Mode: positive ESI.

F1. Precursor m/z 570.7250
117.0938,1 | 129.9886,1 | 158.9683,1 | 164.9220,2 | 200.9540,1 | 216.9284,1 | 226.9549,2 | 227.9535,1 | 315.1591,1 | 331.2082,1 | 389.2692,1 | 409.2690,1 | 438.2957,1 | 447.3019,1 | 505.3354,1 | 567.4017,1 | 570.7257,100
Reads as inorganic or metal-containing ion. A better scan would help confirm this. Estimated probability 0.78. Eluted at 10.0 min.

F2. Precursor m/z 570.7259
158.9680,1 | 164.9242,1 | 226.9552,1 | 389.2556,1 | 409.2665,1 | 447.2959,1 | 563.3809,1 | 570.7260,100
Reads as inorganic or metal-containing ion. A better scan would help confirm this. Estimated probability 0.78. Eluted at 10.0 min.

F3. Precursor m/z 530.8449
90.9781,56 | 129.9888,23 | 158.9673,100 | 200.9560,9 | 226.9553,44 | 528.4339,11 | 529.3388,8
Reads as salt cluster ion (C5H9O12Cl2Na7K+). Estimated probability 0.85. Eluted at 10.0 min.

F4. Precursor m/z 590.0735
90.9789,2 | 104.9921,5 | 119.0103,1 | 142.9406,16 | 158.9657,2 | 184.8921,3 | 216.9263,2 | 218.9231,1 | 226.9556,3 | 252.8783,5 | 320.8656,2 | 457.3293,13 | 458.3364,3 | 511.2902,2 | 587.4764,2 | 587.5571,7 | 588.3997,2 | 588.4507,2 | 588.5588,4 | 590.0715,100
Reads as inorganic or metal-containing ion. Estimated probability 0.80. Eluted at 10.1 min.

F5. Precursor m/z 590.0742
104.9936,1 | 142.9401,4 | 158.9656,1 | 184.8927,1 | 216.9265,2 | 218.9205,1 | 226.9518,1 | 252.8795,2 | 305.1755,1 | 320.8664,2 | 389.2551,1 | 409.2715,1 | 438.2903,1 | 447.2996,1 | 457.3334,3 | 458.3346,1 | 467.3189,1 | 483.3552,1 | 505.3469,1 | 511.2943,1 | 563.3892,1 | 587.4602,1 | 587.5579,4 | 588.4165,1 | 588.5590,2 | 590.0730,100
Reads as inorganic or metal-containing ion. Estimated probability 0.80. Eluted at 10.1 min.

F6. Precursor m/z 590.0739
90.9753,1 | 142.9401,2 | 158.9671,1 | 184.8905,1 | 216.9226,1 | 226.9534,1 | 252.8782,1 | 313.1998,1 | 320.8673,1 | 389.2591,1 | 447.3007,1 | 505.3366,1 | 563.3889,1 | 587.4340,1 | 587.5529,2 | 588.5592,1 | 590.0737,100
Reads as inorganic or metal-containing ion. Estimated probability 0.80. Eluted at 10.2 min.

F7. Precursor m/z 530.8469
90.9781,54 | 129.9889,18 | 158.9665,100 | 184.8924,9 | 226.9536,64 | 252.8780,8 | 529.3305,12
Reads as salt cluster ion (C5H9O12Cl2Na7K+). Estimated probability 0.85. Eluted at 10.2 min.

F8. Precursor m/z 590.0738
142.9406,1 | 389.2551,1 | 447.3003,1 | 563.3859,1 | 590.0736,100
Reads as inorganic or metal-containing ion. A better scan would help confirm this. Estimated probability 0.78. Eluted at 10.2 min.

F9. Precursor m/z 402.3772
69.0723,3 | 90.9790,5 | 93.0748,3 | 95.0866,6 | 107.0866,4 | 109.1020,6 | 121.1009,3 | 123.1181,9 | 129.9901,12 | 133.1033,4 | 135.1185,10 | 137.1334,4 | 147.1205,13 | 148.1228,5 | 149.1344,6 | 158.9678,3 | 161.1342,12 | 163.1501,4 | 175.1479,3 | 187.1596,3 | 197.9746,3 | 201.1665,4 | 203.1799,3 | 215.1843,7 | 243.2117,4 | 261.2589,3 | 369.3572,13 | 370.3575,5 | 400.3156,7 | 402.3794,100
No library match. No confident formula. Fragments with one fitting formula: 137.1334 C10H17+, 121.1009 C9H13+, 109.1020 C8H13+. Eluted at 10.3 min.

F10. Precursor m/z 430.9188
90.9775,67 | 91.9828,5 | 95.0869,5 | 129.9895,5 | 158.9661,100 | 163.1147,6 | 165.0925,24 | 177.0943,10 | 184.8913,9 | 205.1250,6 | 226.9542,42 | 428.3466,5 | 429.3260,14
Reads as inorganic or metal-containing ion. Estimated probability 0.80. Eluted at 10.4 min.

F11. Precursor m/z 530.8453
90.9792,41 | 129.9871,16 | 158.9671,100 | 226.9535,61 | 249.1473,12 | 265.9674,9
Reads as salt cluster ion (C5H9O12Cl2Na7K+). Estimated probability 0.85. Eluted at 10.5 min.

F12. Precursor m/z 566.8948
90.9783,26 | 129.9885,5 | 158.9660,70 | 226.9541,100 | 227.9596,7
Reads as inorganic or metal-containing ion. Estimated probability 0.80. Eluted at 10.5 min.

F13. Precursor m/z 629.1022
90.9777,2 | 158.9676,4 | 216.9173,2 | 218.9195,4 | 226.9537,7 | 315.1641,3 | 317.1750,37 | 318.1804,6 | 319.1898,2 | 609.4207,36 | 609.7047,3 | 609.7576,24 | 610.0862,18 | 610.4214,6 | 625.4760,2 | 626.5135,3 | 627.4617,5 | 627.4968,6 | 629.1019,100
Reads as inorganic or metal-containing ion. A better scan would help confirm this. Estimated probability 0.78. Eluted at 10.5 min.

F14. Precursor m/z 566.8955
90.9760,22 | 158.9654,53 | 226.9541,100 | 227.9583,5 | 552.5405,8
Reads as inorganic or metal-containing ion. Estimated probability 0.80. Eluted at 10.7 min.

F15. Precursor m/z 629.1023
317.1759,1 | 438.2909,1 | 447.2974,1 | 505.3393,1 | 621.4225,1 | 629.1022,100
Reads as inorganic or metal-containing ion. A better scan would help confirm this. Estimated probability 0.78. Eluted at 10.7 min.

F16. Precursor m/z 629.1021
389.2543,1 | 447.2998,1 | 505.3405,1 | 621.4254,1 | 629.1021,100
Reads as inorganic or metal-containing ion. A better scan would help confirm this. Estimated probability 0.78. Eluted at 10.7 min.

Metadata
Sample origin: Mus musculus
Instrument: impact
Preparation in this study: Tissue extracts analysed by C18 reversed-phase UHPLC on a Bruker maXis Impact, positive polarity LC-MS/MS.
Sample metadata: material: vagina; method: C18 RP-UHPLC positive maXis Impact; treatment: Trichomonas colonization
Accession: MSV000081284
